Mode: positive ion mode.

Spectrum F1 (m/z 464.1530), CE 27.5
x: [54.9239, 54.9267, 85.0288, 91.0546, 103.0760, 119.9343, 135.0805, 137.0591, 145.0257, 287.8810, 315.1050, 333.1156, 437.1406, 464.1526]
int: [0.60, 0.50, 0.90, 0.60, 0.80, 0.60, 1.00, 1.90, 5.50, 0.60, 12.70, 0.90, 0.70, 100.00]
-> Likely formula C20H27NO10 ([M+Na]+, ion C20H27NNaO10+). (p = 0.85).
Possible structures for C20H27NO10 [M+Na]+ (probability): CC1OC(OC2C(O)CC(CO)OC2OC(C#N)c2ccc(O)cc2)C(O)C(O)C1O (in silico) (0.10); not listed (0.90)
Fragment ions: 85.0288 = C4H5O2+; 91.0546 = C7H7+; 103.0760 = C5H11O2+; 135.0805 = C9H11O+; 137.0591 = C8H9O2+; 145.0257 = C7H6NaO2+; 315.1050 = C12H20NaO8+; 333.1156 = C12H22NaO9+; 464.1526 = C20H27NNaO10+ precursor

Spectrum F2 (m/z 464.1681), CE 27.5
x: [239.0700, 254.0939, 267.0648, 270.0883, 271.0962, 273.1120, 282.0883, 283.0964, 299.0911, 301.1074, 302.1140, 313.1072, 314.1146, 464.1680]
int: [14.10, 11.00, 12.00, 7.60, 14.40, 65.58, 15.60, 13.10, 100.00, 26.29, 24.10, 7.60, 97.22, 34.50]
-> Ranked ion formulas (unconfirmed): C19H31NO10P+, score 0.62; C24H25F3NO5+, score 0.17; C24H27NNaO7+, score 0.14. If C19H31NO10P+: fragment formulas: 314.1146 C14H21NO5P+, 313.1072 C18H17O5+, 301.1074 C17H17O5+, 299.0911 C17H15O5+, 283.0964 C17H15O4+, 282.0883 C13H17NO4P+, 273.1120 C16H17O4+, 271.0962 C16H15O4+, 270.0883 C12H17NO4P+, 267.0648 C16H11O4+, 254.0939 C12H17NO3P+, 239.0700 C15H11O3+. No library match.

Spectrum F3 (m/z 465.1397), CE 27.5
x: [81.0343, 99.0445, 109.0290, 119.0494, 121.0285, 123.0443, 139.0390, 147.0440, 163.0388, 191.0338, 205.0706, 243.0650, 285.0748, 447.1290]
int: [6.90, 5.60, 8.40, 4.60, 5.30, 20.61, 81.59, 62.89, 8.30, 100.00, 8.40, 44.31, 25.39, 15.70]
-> Precursor loses H2O to 447.1290. Low-mass fragments fit 139.0390 C7H7O3+, 123.0443 C7H7O2+, 99.0445 C5H7O2+. No formula scored well. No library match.

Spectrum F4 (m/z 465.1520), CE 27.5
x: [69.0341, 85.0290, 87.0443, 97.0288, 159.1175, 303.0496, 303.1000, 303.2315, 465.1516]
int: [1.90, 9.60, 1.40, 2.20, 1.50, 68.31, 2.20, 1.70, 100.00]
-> Tentative composition C24H26NaO8+. (p = 0.53).
Fragment ions: 85.0290 = C4H5O2+; 303.0496 = C15H11O7+; 465.1516 = C24H26NaO8+ precursor

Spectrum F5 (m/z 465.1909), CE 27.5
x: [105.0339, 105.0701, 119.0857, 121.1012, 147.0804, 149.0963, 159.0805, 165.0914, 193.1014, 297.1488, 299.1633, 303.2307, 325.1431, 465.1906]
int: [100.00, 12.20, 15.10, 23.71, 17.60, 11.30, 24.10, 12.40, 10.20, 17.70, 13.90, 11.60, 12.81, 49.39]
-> Likely formula C27H28O7 ([M+H]+, ion C27H29O7+). (p = 0.72).
Possible structures for C27H28O7 [M+H]+ (probability): C=C1C(=O)C23C(=O)OCC4(C(=O)CCC(C)(C)C4C=O)C2CCC1C3OC(=O)c1ccccc1 (0.20); C=C1C(=O)C23C(=O)OC4CCC(C)(C)C5C(=O)OCC45C2CCC1C3OC(=O)c1ccccc1 (0.12); not listed (0.68)
Fragment ions: 105.0339 = C7H5O+; 105.0701 = C8H9+; 119.0857 = C9H11+; 121.1012 = C9H13+; 147.0804 = C10H11O+; 149.0963 = C10H13O+; 159.0805 = C11H11O+; 165.0914 = C10H13O2+; 193.1014 = C15H13+; 297.1488 = C19H21O3+; 325.1431 = C20H21O4+; 465.1906 = C27H29O7+ precursor

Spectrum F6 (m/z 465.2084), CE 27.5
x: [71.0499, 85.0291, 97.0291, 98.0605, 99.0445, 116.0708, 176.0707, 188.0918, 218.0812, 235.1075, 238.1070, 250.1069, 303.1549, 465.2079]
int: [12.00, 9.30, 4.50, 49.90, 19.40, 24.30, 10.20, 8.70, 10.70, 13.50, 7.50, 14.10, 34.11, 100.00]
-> Tentatively COC1=C(NC(CCC(N)=O)COC2OC(CO)C(O)C(O)C2O)CC(O)(CO)CC1=O or a related isomer (C19H32N2O11, [M+H]+). (p = 0.51).
Possible structures for C19H32N2O11 [M+H]+ (probability): COC1=C(NC(CCC(N)=O)COC2OC(CO)C(O)C(O)C2O)CC(O)(CO)CC1=O (0.26); COC1=C(NC(CCC(N)=O)COC2C(CO)OC(O)C(O)C2O)CC(O)(CO)CC1=O (0.13); not listed (0.61)
Fragment ions: 71.0499 = C4H7O+; 85.0291 = C4H5O2+; 97.0291 = C5H5O2+; 98.0605 = C5H8NO+; 99.0445 = C5H7O2+; 116.0708 = C5H10NO2+; 176.0707 = C10H10NO2+; 188.0918 = C8H14NO4+; 218.0812 = C12H12NO3+; 235.1075 = C12H15N2O3+; 238.1070 = C12H16NO4+; 250.1069 = C13H16NO4+; 303.1549 = C13H23N2O6+; 465.2079 = C19H33N2O11+ precursor

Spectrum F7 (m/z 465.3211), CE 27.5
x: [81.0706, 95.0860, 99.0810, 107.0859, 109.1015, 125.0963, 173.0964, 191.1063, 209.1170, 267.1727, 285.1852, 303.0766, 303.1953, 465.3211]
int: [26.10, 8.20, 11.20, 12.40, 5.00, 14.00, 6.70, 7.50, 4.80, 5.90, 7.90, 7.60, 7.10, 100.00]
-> Tentatively Ecdysone, CC(C(O)CCC(C)(C)O)C1CCC2(O)C3=CC(=O)C4CC(O)C(O)CC4(C)C3CCC12C or a related isomer (C27H44O6, [M+H]+). Class: Steroids and steroid derivatives. (p = 0.57).
Possible structures for C27H44O6 [M+H]+ (probability): CC(C)(O)CCC(O)C(C)(O)C1CCC2C3=CC(=O)C4CC(O)C(O)CC4(C)C3CCC21C (0.14); Ecdysone, CC(C(O)CCC(C)(C)O)C1CCC2(O)C3=CC(=O)C4CC(O)C(O)CC4(C)C3CCC12C (0.05); 2-Deoxy-20-hydroxyecdysone, CC(C)(O)CCC(O)C(C)(O)C1CCC2(O)C3=CC(=O)C4CC(O)CCC4(C)C3CCC12C (0.03); not listed (0.78)
Fragment ions: 81.0706 = C6H9+; 95.0860 = C7H11+; 99.0810 = C6H11O+; 107.0859 = C8H11+; 109.1015 = C8H13+; 125.0963 = C8H13O+; 173.0964 = C12H13O+; 191.1063 = C12H15O2+; 209.1170 = C12H17O3+; 303.1953 = C19H27O3+; 465.3211 = C27H45O6+ precursor

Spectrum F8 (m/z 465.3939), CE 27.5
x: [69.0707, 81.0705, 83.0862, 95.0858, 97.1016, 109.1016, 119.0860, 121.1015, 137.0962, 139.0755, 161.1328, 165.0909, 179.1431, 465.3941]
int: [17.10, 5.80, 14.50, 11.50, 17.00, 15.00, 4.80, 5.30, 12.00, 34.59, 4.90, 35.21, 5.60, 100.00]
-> Likely formula C29H52O4 ([M+H]+, ion C29H53O4+). (p = 0.73).
Possible structures for C29H52O4 [M+H]+ (probability): CC1=C(C)C(O)(C(C)O)C2(CCC(C)(CCCC(C)CCCC(C)CCCC(C)C)O2)C1=O (in silico) (0.11); not listed (0.89)
Fragment ions: 69.0707 = C5H9+; 81.0705 = C6H9+; 83.0862 = C6H11+; 95.0858 = C7H11+; 97.1016 = C7H13+; 109.1016 = C8H13+; 119.0860 = C9H11+; 121.1015 = C9H13+; 137.0962 = C9H13O+; 139.0755 = C8H11O2+; 161.1328 = C12H17+; 165.0909 = C10H13O2+; 179.1431 = C12H19O+; 465.3941 = C29H53O4+ precursor

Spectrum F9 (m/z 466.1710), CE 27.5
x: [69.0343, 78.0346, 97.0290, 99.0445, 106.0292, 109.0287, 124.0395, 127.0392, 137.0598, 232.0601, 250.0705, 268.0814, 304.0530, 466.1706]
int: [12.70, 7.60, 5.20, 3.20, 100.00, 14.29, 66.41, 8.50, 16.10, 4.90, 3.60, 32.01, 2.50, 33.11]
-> Likely formula C22H27NO10 ([M+H]+, ion C22H28NO10+). (p = 0.80).
Possible structures for C22H27NO10 [M+H]+ (probability): COc1cc(CC(O)CO)ccc1OC1OC(COC(=O)c2cccnc2)C(O)C(O)C1O (in silico) (0.11); not listed (0.89)
Fragment ions: 69.0343 = C4H5O+; 78.0346 = C5H4N+; 97.0290 = C5H5O2+; 106.0292 = C6H4NO+; 109.0287 = C6H5O2+; 124.0395 = C6H6NO2+; 127.0392 = C6H7O3+; 137.0598 = C8H9O2+; 232.0601 = C12H10NO4+; 268.0814 = C12H14NO6+; 466.1706 = C22H28NO10+ precursor

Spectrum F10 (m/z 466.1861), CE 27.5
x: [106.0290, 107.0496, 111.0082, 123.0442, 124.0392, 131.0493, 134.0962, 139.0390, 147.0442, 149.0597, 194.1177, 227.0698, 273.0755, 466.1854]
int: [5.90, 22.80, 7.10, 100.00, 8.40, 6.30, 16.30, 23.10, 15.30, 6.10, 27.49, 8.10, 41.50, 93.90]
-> Likely formula C26H27NO7 ([M+H]+, ion C26H28NO7+). (p = 0.78).
Fragment ions: 106.0290 = C6H4NO+; 107.0496 = C7H7O+; 111.0082 = C5H3O3+; 123.0442 = C7H7O2+; 124.0392 = C6H6NO2+; 131.0493 = C9H7O+; 134.0962 = C9H12N+; 139.0390 = C7H7O3+; 147.0442 = C9H7O2+; 149.0597 = C9H9O2+; 194.1177 = C11H16NO2+; 227.0698 = C14H11O3+; 273.0755 = C15H13O5+; 466.1854 = C26H28NO7+ precursor

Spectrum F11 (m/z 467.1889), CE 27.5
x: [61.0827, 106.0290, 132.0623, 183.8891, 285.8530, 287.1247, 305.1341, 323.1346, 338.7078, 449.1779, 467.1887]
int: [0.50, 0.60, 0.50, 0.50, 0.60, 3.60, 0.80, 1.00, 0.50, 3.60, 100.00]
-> Tentative composition C21H32NaO10+. (p = 0.73).
Fragment ions: 287.1247 = C15H20NaO4+; 323.1346 = C13H23O9+; 449.1779 = C21H30NaO9+ (H2O lost); 467.1887 = C21H32NaO10+ precursor

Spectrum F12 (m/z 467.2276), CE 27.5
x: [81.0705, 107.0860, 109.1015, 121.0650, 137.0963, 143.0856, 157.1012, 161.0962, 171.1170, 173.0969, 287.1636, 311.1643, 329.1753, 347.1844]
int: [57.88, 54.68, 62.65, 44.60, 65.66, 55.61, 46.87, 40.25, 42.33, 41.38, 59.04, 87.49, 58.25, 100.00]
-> Likely formula C24H34O9 ([M+H]+, ion C24H35O9+). (p = 0.81).
Fragment ions: 81.0705 = C6H9+; 107.0860 = C8H11+; 109.1015 = C8H13+; 121.0650 = C8H9O+; 137.0963 = C9H13O+; 143.0856 = C11H11+; 157.1012 = C12H13+; 161.0962 = C11H13O+; 171.1170 = C13H15+; 173.0969 = C12H13O+; 287.1636 = C18H23O3+; 329.1753 = C20H25O4+

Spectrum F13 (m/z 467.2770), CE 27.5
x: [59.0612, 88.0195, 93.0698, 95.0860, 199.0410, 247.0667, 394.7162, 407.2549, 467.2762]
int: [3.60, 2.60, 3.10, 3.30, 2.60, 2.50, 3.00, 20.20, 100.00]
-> Tentative composition C27H40NaO5+. (p = 0.85).
Fragment ions: 93.0698 = C7H9+; 95.0860 = C7H11+; 407.2549 = C25H36NaO3+ (C2H4O2 lost); 467.2762 = C27H40NaO5+ precursor

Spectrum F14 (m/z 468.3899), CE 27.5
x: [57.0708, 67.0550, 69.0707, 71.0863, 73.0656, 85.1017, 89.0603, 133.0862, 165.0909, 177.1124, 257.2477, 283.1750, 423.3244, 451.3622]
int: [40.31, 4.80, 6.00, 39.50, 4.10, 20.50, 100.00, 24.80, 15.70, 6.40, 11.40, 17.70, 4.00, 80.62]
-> Tentatively Hexaethylene glycol monododecyl ether, CCCCCCCCCCCCOCCOCCOCCOCCOCCOCCO or a related isomer (C24H50O7, [M+NH4]+). Class: Organooxygen compounds. (p = 0.55).
Possible structures for C24H50O7 [M+NH4]+ (probability): Hexaethylene glycol monododecyl ether, CCCCCCCCCCCCOCCOCCOCCOCCOCCOCCO (0.55); not listed (0.45)
Fragment ions: 57.0708 = C4H9+; 67.0550 = C5H7+; 69.0707 = C5H9+; 71.0863 = C5H11+; 73.0656 = C4H9O+; 85.1017 = C6H13+; 165.0909 = C10H13O2+; 257.2477 = C16H33O2+; 283.1750 = C12H27O7+; 451.3622 = C24H51O7+ (NH3 lost)

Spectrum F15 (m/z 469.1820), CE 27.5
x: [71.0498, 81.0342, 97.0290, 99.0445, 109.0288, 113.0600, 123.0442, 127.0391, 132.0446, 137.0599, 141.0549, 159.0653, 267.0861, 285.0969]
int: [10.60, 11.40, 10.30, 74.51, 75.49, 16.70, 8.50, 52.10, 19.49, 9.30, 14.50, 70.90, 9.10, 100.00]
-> Ranked ion formulas (unconfirmed): C21H29N2O10+, score 0.71. If C21H29N2O10+: assigned ions: 285.0969 C13H17O7+, 267.0861 C13H15O6+, 159.0653 C7H11O4+, 141.0549 C7H9O3+, 137.0599 C8H9O2+, 132.0446 C8H6NO+, 127.0391 C6H7O3+, 123.0442 C7H7O2+, 113.0600 C6H9O2+, 109.0288 C6H5O2+, 99.0445 C5H7O2+, 97.0290 C5H5O2+, 81.0342 C5H5O+, 71.0498 C4H7O+. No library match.

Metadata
Species named by the depositors: Taxus wallichiana var. chinensis
Instrument: Q Exactive
Dataset: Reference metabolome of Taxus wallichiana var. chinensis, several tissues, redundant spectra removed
